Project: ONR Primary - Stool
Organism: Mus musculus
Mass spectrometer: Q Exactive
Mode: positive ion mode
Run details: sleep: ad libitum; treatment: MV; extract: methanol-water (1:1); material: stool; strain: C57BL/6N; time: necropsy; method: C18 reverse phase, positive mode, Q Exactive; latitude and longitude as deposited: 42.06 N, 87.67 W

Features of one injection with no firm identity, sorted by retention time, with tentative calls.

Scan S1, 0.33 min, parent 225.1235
(81.0335,338) (C5H5O+)
(84.0808,979) (C5H10N+)
(85.0285,157) (C4H5O2+)
(87.0442,153) (C4H7O2+)
(96.0444,593) (C5H6NO+)
(97.0282,258) (C5H5O2+)
(130.0861,333) (C6H12NO2+ (loss of C5H5NO))
(164.0706,149) (C9H10NO2+ (loss of C2H7NO))
(166.0491,146) (C8H8NO3+ (loss of C3H9N))
(178.0859,155) (C10H12NO2+ (loss of CH5NO))
(180.0652,260) (C9H10NO3+ (loss of C2H7N))
(180.1000,156)
(208.0599,360)
(225.1234,1000) (C11H17N2O3+ (precursor))
What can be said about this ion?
Likely formula C11H16N2O3 ([M+H]+, ion C11H17N2O3+). Likely class: Carboxylic acids and derivatives.
Structure candidates for C11H16N2O3 [M+H]+, most likely first: NC(CCCCN=Cc1ccco1)C(=O)O (in silico), p=17%; not listed, p=83%

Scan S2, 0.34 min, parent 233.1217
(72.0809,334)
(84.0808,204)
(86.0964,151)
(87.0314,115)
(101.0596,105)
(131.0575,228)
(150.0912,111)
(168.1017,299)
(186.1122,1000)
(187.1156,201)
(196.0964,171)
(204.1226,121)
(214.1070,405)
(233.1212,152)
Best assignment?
Ion formula C10H18NO5+; adduct and structure open. Likely class: Carboxylic acids and derivatives. What was isolated is the M+1 isotope of that ion.

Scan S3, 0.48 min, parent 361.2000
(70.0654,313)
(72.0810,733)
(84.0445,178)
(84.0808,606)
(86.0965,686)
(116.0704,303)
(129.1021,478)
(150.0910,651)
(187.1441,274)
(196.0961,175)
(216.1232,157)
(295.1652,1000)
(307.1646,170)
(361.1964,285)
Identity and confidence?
Fragments with one fitting formula: 150.0910 C9H12NO+, 129.1021 C6H13N2O+, 116.0704 C5H10NO2+, 86.0965 C5H12N+, 84.0808 C5H10N+, 84.0445 C4H6NO+, 72.0810 C4H10N+, 70.0654 C4H8N+. Formula: undetermined. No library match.

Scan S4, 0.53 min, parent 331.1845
(70.0654,438) (C4H8N+)
(72.0809,353) (C4H10N+)
(84.0807,292) (C5H10N+)
(86.0963,421) (C5H12N+)
(129.1025,214) (C6H13N2O+)
(150.0913,1000) (C9H12NO+)
(152.1069,299) (C9H14NO+)
(157.1334,81) (C8H17N2O+)
(168.1016,288) (C9H14NO2+)
(185.0920,167) (C8H13N2O3+)
(186.1122,507) (C9H16NO3+)
(215.1391,89) (C10H19N2O3+)
(295.1646,922) (C15H23N2O4+ (loss of 2 H2O))
(313.1768,96) (C15H25N2O5+ (loss of H2O))
What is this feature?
Best ion formula, uncertain: C15H27N2O6+.

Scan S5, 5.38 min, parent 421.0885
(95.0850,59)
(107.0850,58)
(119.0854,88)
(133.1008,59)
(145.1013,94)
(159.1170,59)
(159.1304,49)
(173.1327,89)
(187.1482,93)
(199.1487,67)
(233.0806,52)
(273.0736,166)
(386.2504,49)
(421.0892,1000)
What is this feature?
Best ion formula, uncertain: C21H18NaO8+.

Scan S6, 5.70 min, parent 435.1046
(146.8775,46)
(161.0595,47) (C10H9O2+)
(187.1521,55)
(247.0967,74) (C14H15O4+)
(256.2130,61)
(274.2260,86)
(284.1691,57)
(287.0884,201) (C14H16NaO5+)
(435.1046,1000) (C22H20NaO8+ (precursor))
Which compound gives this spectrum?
Best ion formula, uncertain: C22H20NaO8+.
